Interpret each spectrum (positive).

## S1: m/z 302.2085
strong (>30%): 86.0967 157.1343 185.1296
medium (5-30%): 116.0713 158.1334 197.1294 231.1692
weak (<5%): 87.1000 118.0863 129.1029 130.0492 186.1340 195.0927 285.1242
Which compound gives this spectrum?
Assigned ions: 185.1296 C9H17N2O2+, 157.1343 C8H17N2O+, 116.0713 C5H10NO2+, 86.0967 C5H12N+. [M+H]+ of C14H27N3O4; a weak lead is Ala-Ile-Val, CCC(C)C(NC(=O)C(C)N)C(=O)NC(C(=O)O)C(C)C or something close to it. tR 106 s.
Chance of each structure for C14H27N3O4 [M+H]+: Ala-Ile-Val, CCC(C)C(NC(=O)C(C)N)C(=O)NC(C(=O)O)C(C)C, p=56%; Ala-Leu-Val, CC(C)CC(NC(=O)C(C)N)C(=O)NC(C(=O)O)C(C)C, p=6%; not listed, p=38%

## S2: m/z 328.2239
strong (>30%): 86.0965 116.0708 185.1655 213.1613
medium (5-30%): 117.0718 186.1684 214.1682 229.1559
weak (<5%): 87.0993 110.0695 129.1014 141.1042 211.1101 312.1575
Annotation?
Assigned ions: 229.1559 C11H21N2O3+, 213.1613 C11H21N2O2+, 185.1655 C10H21N2O+, 116.0708 C5H10NO2+, 86.0965 C5H12N+. [M+H]+ of C16H29N3O4; a weak lead is Leu-Val-Pro, CC(C)CC(N)C(=O)NC(C(=O)N1CCCC1C(=O)O)C(C)C or something close to it. Class: Carboxylic acids and derivatives. tR 103 s.
Chance of each structure for C16H29N3O4 [M+H]+: Ile-Val-Pro, CCC(C)C(N)C(=O)NC(C(=O)N1CCCC1C(=O)O)C(C)C, p=10%; Val-Ile-Pro, CCC(C)C(NC(=O)C(N)C(C)C)C(=O)N1CCCC1C(=O)O, p=8%; Leu-Val-Pro, CC(C)CC(N)C(=O)NC(C(=O)N1CCCC1C(=O)O)C(C)C, p=6%; Val-Leu-Pro, CC(C)CC(NC(=O)C(N)C(C)C)C(=O)N1CCCC1C(=O)O, p=4%; not listed, p=72%

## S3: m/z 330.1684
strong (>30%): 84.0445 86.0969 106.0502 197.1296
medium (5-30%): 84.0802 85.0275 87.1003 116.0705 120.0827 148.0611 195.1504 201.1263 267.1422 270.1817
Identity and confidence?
C14H24N3O6+; most likely C14H23N3O6 as [M+H]+. No structure assigned. A better scan would help confirm this. tR 91 s.

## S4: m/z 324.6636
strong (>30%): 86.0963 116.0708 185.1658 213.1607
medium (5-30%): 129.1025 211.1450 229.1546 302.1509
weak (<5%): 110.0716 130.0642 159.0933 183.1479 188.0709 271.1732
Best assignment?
Low-mass fragments fit 116.0708 C5H10NO2+, 86.0963 C5H12N+. No formula scored well. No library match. tR 112 s.

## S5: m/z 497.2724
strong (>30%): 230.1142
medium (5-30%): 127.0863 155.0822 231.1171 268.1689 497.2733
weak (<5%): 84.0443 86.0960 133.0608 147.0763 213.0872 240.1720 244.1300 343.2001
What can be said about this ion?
Fragment formulas: 230.1142 C9H16N3O4+, 155.0822 C7H11N2O2+. [M+H]+ of C22H36N6O7; a weak lead is CCC(C)C(NC(=O)C1CCCN1C(=O)CN)C(=O)N1CCCC1C(=O)NC(CC(N)=O)C(=O)O or something close to it. tR 111 s.
Chance of each structure for C22H36N6O7 [M+H]+: CCC(C)C(NC(=O)C1CCCN1C(=O)CN)C(=O)N1CCCC1C(=O)NC(CC(N)=O)C(=O)O, p=30%; CC(C)CC(NC(=O)C1CCCN1C(=O)CN)C(=O)N1CCCC1C(=O)NC(CC(N)=O)C(=O)O (in silico), p=10%; not listed, p=60%

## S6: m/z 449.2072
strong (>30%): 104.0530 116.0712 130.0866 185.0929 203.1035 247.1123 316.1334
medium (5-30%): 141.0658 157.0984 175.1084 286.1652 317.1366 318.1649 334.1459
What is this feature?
[M+H]+ of C18H32N4O7S; probably CSCCC(NC(=O)C(NC(=O)C(N)C(C)O)C(C)O)C(=O)N1CCCC1C(=O)O or a near isomer. tR 88 s.
Chance of each structure for C18H32N4O7S [M+H]+: CSCCC(NC(=O)C(NC(=O)C(N)C(C)O)C(C)O)C(=O)N1CCCC1C(=O)O, p=78%; not listed, p=22%

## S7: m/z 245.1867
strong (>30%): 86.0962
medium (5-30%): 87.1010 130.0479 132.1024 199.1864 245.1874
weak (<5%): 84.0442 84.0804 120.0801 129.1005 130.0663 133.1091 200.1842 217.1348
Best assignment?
Fragments: 132.1024 C6H14NO2+, 120.0801 C8H10N+, 86.0962 C5H12N+, 84.0442 C4H6NO+. [M+H]+ of C12H24N2O3; a weak lead is Leucylleucine, CC(C)CC(N)C(=O)NC(CC(C)C)C(=O)O or something close to it. Class: Carboxylic acids and derivatives. tR 114 s.
Chance of each structure for C12H24N2O3 [M+H]+: Leucylleucine, CC(C)CC(N)C(=O)NC(CC(C)C)C(=O)O, p=50%; H-Leu-Ile-OH, CCC(C)C(NC(=O)C(N)CC(C)C)C(=O)O, p=7%; H-Ile-Leu-OH, CCC(C)C(N)C(=O)NC(CC(C)C)C(=O)O, p=4%; not listed, p=39%

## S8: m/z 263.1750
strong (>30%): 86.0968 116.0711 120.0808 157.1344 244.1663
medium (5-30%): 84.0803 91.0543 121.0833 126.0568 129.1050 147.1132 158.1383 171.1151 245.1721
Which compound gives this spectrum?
Low-mass fragments fit 120.0808 C8H10N+, 116.0711 C5H10NO2+, 91.0543 C7H7+, 86.0968 C5H12N+, 84.0803 C5H10N+. No formula scored well. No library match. tR 108 s.

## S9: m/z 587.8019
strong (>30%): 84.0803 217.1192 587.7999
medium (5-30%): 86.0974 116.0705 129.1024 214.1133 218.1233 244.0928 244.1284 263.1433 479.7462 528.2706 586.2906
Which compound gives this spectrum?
Low-mass fragments fit 116.0705 C5H10NO2+, 86.0974 C5H12N+, 84.0803 C5H10N+. No formula scored well. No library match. tR 113 s.

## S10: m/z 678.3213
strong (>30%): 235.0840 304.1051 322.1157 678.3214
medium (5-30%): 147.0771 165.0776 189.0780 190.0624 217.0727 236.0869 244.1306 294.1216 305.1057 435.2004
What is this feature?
Fragment formulas: 235.0840 C10H11N4O3+, 190.0624 C9H8N3O2+, 189.0780 C9H9N4O+, 165.0776 C7H9N4O+, 147.0771 C5H11N2O3+. Best ion formula, uncertain: C29H44N9O10+. tR 77 s.

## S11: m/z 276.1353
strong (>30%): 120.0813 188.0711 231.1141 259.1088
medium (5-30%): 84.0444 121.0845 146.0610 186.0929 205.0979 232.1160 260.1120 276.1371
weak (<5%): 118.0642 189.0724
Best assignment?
Mass differences fit NH3 to 259.1088, CH3NO to 231.1141. Assigned ions: 259.1088 C14H15N2O3+, 120.0813 C8H10N+. [M+H]+ of C14H17N3O3; a weak lead is Alanyl-tryptophan, CC(N)C(=O)NC(Cc1c[nH]c2ccccc12)C(=O)O or something close to it. tR 77 s.
Chance of each structure for C14H17N3O3 [M+H]+: Alanyl-tryptophan, CC(N)C(=O)NC(Cc1c[nH]c2ccccc12)C(=O)O, p=65%; CC(N)C(=O)NC(Cc1cc2ccccc2[nH]1)C(=O)O, p=4%; not listed, p=31%

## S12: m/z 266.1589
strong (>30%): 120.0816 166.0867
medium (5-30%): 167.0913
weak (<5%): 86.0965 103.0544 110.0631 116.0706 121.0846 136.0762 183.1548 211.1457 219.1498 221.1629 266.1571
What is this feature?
[M+H]+ of C14H20N2O3; probably Phenylalanylvaline, CC(C)C(NC(=O)C(N)Cc1ccccc1)C(=O)O or a near isomer. Class: Carboxylic acids and derivatives. The selected precursor is its M+1 isotope peak. tR 100 s.

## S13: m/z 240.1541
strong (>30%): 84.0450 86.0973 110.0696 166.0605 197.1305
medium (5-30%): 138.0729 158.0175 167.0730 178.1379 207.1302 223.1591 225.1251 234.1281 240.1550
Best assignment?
Low-mass fragments fit 86.0973 C5H12N+. No formula scored well. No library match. tR 116 s.

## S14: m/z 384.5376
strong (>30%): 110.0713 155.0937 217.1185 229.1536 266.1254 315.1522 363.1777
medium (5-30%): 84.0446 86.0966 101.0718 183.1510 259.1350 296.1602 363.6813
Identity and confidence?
Low-mass fragments fit 101.0718 C4H9N2O+, 86.0966 C5H12N+, 84.0446 C4H6NO+. No formula scored well. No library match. tR 103 s.

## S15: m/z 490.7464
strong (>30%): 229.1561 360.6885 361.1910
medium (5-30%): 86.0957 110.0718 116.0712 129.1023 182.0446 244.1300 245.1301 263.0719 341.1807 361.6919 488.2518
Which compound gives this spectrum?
Low-mass fragments fit 116.0712 C5H10NO2+, 86.0957 C5H12N+. No formula scored well. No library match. tR 90 s.

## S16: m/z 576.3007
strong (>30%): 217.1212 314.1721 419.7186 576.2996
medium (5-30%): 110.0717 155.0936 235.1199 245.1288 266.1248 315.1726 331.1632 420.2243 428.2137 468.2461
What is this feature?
No formula scored well. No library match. tR 100 s.

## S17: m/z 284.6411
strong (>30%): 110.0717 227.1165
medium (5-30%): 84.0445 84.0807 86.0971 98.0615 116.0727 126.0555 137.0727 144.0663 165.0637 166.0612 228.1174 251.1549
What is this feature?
Low-mass fragments fit 84.0807 C5H10N+, 84.0445 C4H6NO+. No formula scored well. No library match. tR 94 s.

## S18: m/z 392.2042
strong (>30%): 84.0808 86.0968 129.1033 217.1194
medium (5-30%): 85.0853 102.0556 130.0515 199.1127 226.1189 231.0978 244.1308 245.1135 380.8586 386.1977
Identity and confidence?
Low-mass fragments fit 129.1033 C6H13N2O+, 102.0556 C4H8NO2+, 86.0968 C5H12N+, 84.0808 C5H10N+. Ranked ion formulas (unconfirmed): C16H30N3O8+, score 0.15. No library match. tR 110 s.

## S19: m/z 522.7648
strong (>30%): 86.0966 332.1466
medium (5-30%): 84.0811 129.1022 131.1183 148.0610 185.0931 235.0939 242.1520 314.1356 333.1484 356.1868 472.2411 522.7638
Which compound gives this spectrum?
Low-mass fragments fit 86.0966 C5H12N+, 84.0811 C5H10N+. No formula scored well. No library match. tR 108 s.

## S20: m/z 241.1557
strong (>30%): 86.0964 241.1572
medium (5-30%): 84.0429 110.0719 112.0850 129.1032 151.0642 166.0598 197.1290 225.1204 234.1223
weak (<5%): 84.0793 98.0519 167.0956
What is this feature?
Fragment formulas: 197.1290 C10H17N2O2+, 129.1032 C6H13N2O+, 86.0964 C5H12N+. Best ion formula, uncertain: C12H21N2O3+. tR 95 s.

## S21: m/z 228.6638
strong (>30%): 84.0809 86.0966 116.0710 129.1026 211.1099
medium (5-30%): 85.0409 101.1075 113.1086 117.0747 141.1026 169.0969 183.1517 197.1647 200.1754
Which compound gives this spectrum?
No formula scored well. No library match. tR 79 s.

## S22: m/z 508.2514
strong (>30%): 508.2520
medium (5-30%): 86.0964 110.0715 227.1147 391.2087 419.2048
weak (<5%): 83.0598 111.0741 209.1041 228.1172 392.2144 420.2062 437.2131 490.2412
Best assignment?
Main product ions: 490.2412 C22H32N7O6+, 437.2131 C19H29N6O6+, 419.2048 C19H27N6O5+, 391.2087 C18H27N6O4+, 110.0715 C5H8N3+, 86.0964 C5H12N+. C22H34N7O7+; most likely C22H33N7O7 as [M+H]+. No structure assigned. tR 111 s.
Chance of each structure for C22H33N7O7 [M+H]+: CC(C)CC(NC(=O)CNC(=O)C1CCC(=O)N1)C(=O)NC(Cc1cnc[nH]1)C(=O)NC(C)C(=O)O (in silico), p=12%; CCC(C)C(NC(=O)CNC(=O)C1CCC(=O)N1)C(=O)NC(Cc1cnc[nH]1)C(=O)NC(C)C(=O)O (in silico), p=7%; not listed, p=81%

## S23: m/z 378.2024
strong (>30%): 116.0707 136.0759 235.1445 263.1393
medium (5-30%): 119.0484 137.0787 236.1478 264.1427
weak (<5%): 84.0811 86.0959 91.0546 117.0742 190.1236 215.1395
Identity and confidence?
Fragments: 263.1393 C14H19N2O3+, 235.1445 C13H19N2O2+, 136.0759 C8H10NO+, 116.0707 C5H10NO2+. [M+H]+ of C19H27N3O5; probably Tyr-Val-Pro, CC(C)C(NC(=O)C(N)Cc1ccc(O)cc1)C(=O)N1CCCC1C(=O)O or a near isomer. Class: Carboxylic acids and derivatives. tR 80 s.
Chance of each structure for C19H27N3O5 [M+H]+: Tyr-Val-Pro, CC(C)C(NC(=O)C(N)Cc1ccc(O)cc1)C(=O)N1CCCC1C(=O)O, p=70%; Val-Tyr-Pro, CC(C)C(N)C(=O)NC(Cc1ccc(O)cc1)C(=O)N1CCCC1C(=O)O, p=12%; not listed, p=18%

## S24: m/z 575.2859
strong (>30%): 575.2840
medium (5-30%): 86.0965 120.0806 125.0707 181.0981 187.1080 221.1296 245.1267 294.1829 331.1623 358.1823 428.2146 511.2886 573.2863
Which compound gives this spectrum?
Best ion formula, uncertain: C27H39N6O8+. The call may need more than this one scan. tR 87 s.
Chance of each structure for C27H38N6O8 [M+H]+: NC(=O)CCC(NC(=O)C1CCCN1C(=O)C1CCCN1C(=O)C(N)Cc1ccccc1)C(=O)NC(CO)C(=O)O, p=32%; not listed, p=68%

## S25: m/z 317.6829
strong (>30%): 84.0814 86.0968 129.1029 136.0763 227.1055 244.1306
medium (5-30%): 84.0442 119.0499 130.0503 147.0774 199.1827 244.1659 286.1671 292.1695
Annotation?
Low-mass fragments fit 86.0968 C5H12N+, 84.0814 C5H10N+, 84.0442 C4H6NO+. No formula scored well. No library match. tR 75 s.

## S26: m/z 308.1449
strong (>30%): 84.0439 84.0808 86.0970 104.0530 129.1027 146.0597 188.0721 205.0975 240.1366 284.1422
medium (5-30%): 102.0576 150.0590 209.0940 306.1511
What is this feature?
Low-mass fragments fit 86.0970 C5H12N+, 84.0808 C5H10N+. No formula scored well. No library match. tR 81 s.

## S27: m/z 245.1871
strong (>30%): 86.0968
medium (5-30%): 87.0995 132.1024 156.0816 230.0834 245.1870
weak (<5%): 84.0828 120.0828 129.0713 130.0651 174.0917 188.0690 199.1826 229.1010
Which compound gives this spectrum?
Main product ions: 132.1024 C6H14NO2+, 129.0713 C10H9+, 86.0968 C5H12N+. [M+H]+ of C12H24N2O3; probably Leucylleucine, CC(C)CC(N)C(=O)NC(CC(C)C)C(=O)O or a near isomer. tR 83 s.

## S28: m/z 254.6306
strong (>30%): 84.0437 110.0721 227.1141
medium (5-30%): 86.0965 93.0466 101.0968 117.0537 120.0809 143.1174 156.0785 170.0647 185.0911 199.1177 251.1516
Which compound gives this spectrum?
No formula scored well. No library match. tR 114 s.

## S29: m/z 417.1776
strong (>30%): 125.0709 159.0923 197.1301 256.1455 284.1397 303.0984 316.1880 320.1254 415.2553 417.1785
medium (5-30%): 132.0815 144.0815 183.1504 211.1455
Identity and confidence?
Fragment formulas: 320.1254 C15H18N3O5+, 284.1397 C16H18N3O2+, 256.1455 C15H18N3O+. [M+H]+ of C20H24N4O6; probably O=C(O)CC(NC(=O)C(Cc1c[nH]c2ccccc12)NC(=O)C1CCCN1)C(=O)O or a near isomer. tR 86 s.
Chance of each structure for C20H24N4O6 [M+H]+: O=C(O)CC(NC(=O)C(Cc1c[nH]c2ccccc12)NC(=O)C1CCCN1)C(=O)O, p=78%; not listed, p=22%

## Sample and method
Organism: Escherichia coli
Instrument: maXis 4G
Preparation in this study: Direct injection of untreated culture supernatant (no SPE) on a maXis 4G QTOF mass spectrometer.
Setting: American Gut bloom isolates
Material: culture supernatant
Extract: untreated, no SPE
Method: direct injection, maXis 4G
Data set: AMG Bloom Attack untreated supernatant
Repository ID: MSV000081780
